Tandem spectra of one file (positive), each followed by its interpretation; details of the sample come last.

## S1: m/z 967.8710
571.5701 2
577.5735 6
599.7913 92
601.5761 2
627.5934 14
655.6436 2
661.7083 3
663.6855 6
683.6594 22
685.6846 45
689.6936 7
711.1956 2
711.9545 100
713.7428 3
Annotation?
Tentative composition C61H116NaO6+. This ion alone may not settle the call. Eluted at 1803 s.

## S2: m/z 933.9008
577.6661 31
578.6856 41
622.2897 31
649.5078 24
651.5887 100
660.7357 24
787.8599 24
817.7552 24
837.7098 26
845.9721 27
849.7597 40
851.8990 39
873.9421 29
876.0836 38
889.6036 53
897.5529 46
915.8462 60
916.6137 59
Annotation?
Tentative composition C59H117N2O5+. This ion alone may not settle the call. Eluted at 1797 s.

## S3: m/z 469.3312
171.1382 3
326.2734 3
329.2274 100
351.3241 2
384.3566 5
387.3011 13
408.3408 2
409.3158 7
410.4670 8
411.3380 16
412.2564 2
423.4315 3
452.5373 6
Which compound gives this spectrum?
Tentative composition C28H46NaO4+. This scan alone may not settle the call. Eluted at 1784 s.

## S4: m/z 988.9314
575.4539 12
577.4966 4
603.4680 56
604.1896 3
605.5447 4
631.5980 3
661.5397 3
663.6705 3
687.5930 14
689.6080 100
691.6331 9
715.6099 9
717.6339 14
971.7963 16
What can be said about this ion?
Tentative composition C63H122NO6+. Eluted at 1807 s.

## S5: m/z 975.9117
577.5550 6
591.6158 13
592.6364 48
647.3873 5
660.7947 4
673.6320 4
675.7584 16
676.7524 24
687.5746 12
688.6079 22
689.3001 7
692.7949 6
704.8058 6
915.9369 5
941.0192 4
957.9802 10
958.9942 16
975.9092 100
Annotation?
Tentative composition C61H119N2O6+. This ion alone may not settle the call. Eluted at 1777 s.

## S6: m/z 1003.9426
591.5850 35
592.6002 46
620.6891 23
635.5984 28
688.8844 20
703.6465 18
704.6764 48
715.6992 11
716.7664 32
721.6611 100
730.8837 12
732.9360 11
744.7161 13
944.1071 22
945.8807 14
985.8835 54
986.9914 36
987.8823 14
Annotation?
Tentative composition C63H123N2O6+. This ion alone may not settle the call. Eluted at 1806 s.

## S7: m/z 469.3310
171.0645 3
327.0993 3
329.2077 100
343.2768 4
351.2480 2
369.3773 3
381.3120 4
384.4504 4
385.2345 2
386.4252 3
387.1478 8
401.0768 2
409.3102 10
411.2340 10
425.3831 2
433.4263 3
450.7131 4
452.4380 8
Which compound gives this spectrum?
Tentative composition C28H46NaO4+. Eluted at 1804 s.

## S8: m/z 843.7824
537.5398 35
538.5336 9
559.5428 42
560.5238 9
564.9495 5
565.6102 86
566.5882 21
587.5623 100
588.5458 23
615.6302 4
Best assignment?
Tentative composition C53H104NaO5+. This ion alone may not settle the call. Eluted at 1772 s.

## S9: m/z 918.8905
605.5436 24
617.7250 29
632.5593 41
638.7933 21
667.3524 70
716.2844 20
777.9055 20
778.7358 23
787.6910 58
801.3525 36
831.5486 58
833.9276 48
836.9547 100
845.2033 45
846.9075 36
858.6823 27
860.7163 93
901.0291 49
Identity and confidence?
Tentative composition C59H116NO5+. This scan alone may not settle the call. Eluted at 1795 s.

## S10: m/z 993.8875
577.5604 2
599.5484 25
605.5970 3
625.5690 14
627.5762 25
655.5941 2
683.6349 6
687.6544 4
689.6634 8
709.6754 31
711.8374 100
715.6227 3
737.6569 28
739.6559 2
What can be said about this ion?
Ion formula C63H118NaO6+; adduct and structure open. This scan alone may not settle the call. Eluted at 1799 s.

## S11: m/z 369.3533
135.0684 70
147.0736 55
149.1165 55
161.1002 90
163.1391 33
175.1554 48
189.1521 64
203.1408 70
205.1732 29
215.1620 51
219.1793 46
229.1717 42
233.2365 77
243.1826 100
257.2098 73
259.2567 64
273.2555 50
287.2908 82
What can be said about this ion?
Ion formula C27H45+; adduct and structure open. This scan alone may not settle the call. Much of the strong signal is not assigned to this ion. Eluted at 1781 s.

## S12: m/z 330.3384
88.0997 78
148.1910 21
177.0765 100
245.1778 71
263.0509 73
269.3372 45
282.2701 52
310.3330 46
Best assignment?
Tentative composition C20H44NO2+. Much of the strong signal is not assigned to this ion. Eluted at 1796 s.

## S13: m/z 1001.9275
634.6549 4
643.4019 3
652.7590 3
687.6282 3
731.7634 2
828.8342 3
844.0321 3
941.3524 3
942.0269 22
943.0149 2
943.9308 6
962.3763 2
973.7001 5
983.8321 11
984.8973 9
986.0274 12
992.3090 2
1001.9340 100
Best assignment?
Tentative composition C63H121N2O6+. This ion alone may not settle the call. Eluted at 1774 s.

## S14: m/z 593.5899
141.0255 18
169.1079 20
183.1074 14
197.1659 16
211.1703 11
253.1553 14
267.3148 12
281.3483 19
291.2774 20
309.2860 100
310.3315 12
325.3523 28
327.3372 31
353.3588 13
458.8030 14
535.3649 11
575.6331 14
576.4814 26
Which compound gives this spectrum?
Tentative composition C39H77O3+. This scan alone may not settle the call. Much of the strong signal is not assigned to this ion. Eluted at 1802 s.

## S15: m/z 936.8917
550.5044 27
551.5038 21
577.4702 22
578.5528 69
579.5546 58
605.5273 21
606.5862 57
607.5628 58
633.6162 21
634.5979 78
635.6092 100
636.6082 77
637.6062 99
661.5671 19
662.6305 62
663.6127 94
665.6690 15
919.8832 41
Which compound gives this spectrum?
Ion formula C59H116NO6+; adduct and structure open. What was isolated is the M+2 isotope of that ion. Eluted at 1777 s.

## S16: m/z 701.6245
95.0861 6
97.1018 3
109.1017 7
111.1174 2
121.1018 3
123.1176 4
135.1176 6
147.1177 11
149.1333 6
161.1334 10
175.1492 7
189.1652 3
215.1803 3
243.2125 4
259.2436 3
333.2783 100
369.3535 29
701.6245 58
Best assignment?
Tentatively the lipid CE 20:1 (C47H82O2, [M+Na]+). Confidence 0.58. Eluted at 1783 s.
Annotated peaks: 95.0861 C7H11+ | 109.1017 C8H13+ | 123.1176 C9H15+ | 135.1176 C10H15+ | 147.1177 C11H15+ | 149.1333 C11H17+ | 161.1334 C12H17+ | 175.1492 C13H19+ | 333.2783 C20H38NaO2+ | 369.3535 C27H45+ | 701.6245 C47H82NaO2+ precursor

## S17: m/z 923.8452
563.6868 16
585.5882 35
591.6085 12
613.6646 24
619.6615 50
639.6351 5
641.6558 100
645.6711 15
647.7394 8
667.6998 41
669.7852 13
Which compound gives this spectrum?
Tentative composition C59H112NaO5+. This ion alone may not settle the call. Eluted at 1791 s.

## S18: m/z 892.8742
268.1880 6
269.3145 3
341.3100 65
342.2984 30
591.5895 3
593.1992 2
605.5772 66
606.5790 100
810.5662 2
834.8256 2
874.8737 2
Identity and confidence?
Tentative composition C57H114NO5+. Confidence 0.75. Eluted at 1795 s.
Annotated peaks: 341.3100 C24H39N+•

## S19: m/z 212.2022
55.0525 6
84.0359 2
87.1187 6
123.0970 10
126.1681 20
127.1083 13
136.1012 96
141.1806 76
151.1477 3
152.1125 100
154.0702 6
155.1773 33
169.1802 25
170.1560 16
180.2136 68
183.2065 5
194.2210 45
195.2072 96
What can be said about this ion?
Tentative composition C13H26NO+. This scan alone may not settle the call. Much of the strong signal is not assigned to this ion. Eluted at 1778 s.

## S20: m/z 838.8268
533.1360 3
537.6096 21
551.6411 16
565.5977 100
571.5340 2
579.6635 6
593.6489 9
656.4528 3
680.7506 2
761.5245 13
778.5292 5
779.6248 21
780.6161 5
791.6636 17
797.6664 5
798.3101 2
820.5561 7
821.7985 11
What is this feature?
Tentative composition C53H108NO5+. Eluted at 1771 s.

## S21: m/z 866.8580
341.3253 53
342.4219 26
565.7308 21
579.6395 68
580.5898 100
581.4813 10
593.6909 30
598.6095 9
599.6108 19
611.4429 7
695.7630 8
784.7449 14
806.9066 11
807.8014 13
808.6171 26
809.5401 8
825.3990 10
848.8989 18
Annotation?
Tentative composition C55H112NO5+. This scan alone may not settle the call. Eluted at 1801 s.

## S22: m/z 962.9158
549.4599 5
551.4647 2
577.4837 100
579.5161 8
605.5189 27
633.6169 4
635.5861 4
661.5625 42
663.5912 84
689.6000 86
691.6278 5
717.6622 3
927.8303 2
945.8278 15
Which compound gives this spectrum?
Tentative composition C61H120NO6+. Much of the strong signal is not assigned to this ion. Eluted at 1803 s.

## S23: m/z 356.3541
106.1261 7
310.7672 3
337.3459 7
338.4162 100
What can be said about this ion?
Ion formula C22H46NO2+; adduct and structure open. Much of the strong signal is not assigned to this ion. Eluted at 1780 s.

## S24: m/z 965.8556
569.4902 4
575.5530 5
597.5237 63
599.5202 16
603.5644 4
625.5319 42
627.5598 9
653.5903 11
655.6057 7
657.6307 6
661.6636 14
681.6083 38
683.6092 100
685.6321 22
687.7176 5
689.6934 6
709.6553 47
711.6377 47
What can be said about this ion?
Tentative composition C61H114NaO6+. This scan alone may not settle the call. Eluted at 1781 s.

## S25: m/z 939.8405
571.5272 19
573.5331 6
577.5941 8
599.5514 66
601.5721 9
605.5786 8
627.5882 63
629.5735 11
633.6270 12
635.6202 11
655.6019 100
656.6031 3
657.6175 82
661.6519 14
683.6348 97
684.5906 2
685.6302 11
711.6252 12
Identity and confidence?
Tentative composition C59H112NaO6+. Eluted at 1776 s.
Annotated peaks: 577.5941 C39H77O2+ | 629.5735 C38H77O6+ | 655.6019 C42H80NaO3+ | 657.6175 C42H82NaO3+ | 683.6348 C44H84NaO3+

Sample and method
Source: Homo sapiens
MS platform: LTQ Orbitrap Velos
Material: cells
Treatment: viral protein NSP5 plasmid
Strain: HEK293T
Time: 48 h
Study: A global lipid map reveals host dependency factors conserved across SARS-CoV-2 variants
